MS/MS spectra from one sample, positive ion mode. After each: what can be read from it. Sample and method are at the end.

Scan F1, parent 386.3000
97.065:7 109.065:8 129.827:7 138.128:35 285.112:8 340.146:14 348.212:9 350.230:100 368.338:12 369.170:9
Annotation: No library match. No confident formula. Low-mass fragments fit 138.128 C9H16N+, 97.065 C6H9O+. RT = 4.7 min

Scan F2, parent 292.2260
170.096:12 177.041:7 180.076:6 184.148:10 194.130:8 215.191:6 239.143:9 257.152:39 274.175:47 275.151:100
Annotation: Ion formula probably C18H30NO2+. Much of the strong signal is not assigned to this ion. RT = 4.9 min

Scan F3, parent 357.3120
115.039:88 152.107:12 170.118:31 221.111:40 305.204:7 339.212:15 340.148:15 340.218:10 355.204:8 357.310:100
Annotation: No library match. No confident formula. Low-mass fragments fit 170.118 C9H16NO2+, 152.107 C9H14NO+, 115.039 C5H7O3+. RT = 5.3 min

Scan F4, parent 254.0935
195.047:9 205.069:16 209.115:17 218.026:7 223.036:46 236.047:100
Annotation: Composition C13H17ClNO2+; not identified further. A better scan would help confirm this. Much of the strong signal is not assigned to this ion. RT = 4.5 min

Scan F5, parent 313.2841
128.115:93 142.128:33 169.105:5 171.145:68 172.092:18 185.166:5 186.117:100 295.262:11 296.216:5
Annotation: Ion formula probably C18H37N2O2+. A better scan would help confirm this. Much of the strong signal is not assigned to this ion. RT = 5.4 min

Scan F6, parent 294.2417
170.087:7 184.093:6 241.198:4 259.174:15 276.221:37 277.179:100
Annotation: Composition C18H32NO2+; not identified further. A better scan would help confirm this. Much of the strong signal is not assigned to this ion. RT = 4.6 min

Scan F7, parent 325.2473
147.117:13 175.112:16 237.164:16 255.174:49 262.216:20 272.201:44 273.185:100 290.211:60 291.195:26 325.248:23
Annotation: Ion formula probably C18H33N2O3+. This spectrum alone may not be enough to confirm it. (p = 0.67). RT = 4.8 min.
Peak formulas, by exact mass: 147.117 = C11H15+; 175.112 = C12H15O+; 262.216 = C17H28NO+ loss of CH5NO2; 272.201 = C18H26NO+ loss of 2 H2O + NH3; 290.211 = C18H28NO2+ loss of H2O + NH3; 325.248 = C18H33N2O3+ (precursor)

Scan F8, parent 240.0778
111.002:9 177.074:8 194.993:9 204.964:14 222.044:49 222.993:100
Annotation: Composition C12H15ClNO2+; not identified further. A better scan would help confirm this. Much of the strong signal is not assigned to this ion. RT = 4.5 min

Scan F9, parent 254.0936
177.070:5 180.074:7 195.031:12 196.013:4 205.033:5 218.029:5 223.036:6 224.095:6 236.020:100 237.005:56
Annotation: Composition C13H17ClNO2+; not identified further. A better scan would help confirm this. Much of the strong signal is not assigned to this ion. RT = 4.4 min

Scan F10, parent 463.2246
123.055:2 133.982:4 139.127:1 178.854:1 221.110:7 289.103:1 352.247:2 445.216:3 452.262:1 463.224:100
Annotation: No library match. Ranked ion formulas (unconfirmed): C24H35N2O5S+ (score 0.29, explains 53%). Mass differences fit H2O to 445.216. RT = 4.4 min

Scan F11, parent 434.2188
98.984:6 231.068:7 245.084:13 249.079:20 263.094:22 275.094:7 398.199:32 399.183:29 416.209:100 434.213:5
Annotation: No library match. Ranked ion formulas (unconfirmed): C23H33ClN3O3+ (score 0.34, explains 98%); C22H33N3O4P+ (score 0.09, explains 98%). Mass differences fit H2O to 416.209, H2O + NH3 to 399.183, 2 H2O to 398.199. RT = 5.0 min

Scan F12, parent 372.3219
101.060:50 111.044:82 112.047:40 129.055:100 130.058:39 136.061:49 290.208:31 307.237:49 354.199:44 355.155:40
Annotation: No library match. No confident formula. Low-mass fragments fit 129.055 C6H9O3+, 111.044 C6H7O2+, 101.060 C5H9O2+. RT = 5.3 min

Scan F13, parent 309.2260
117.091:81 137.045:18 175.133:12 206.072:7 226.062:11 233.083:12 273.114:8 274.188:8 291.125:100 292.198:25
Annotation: Ion formula probably C15H33O6+. RT = 4.7 min

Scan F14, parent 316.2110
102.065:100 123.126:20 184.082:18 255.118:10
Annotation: Ion formula probably C16H30NO5+. A better scan would help confirm this. Much of the strong signal is not assigned to this ion. RT = 4.6 min

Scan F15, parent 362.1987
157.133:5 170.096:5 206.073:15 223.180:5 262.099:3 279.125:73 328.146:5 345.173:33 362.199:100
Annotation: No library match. Ranked ion formulas (unconfirmed): C20H29ClN3O+ (score 0.47, explains 87%). Mass differences fit NH3 to 345.173. Low-mass fragments fit 170.096 C12H12N+, 157.133 C8H17N2O+. RT = 5.4 min

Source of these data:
Sample origin: Mus musculus
MS platform: LTQ Orbitrap Velos
Study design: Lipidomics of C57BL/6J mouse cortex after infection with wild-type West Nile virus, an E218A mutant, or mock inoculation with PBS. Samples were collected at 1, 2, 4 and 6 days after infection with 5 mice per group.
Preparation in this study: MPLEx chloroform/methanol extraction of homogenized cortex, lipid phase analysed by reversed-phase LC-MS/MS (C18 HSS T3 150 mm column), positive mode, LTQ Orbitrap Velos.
Sample metadata: material: brain cortex; extract: MPLEx chloroform/methanol, lipid phase; treatment: West Nile virus E218A mutant; strain: C57BL/6J; method: LC-MS/MS lipidomics, positive mode, C18 150 mm; time: 6 days
Title: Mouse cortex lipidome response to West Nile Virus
Tags: omics, lipidomics, WNV
MassIVE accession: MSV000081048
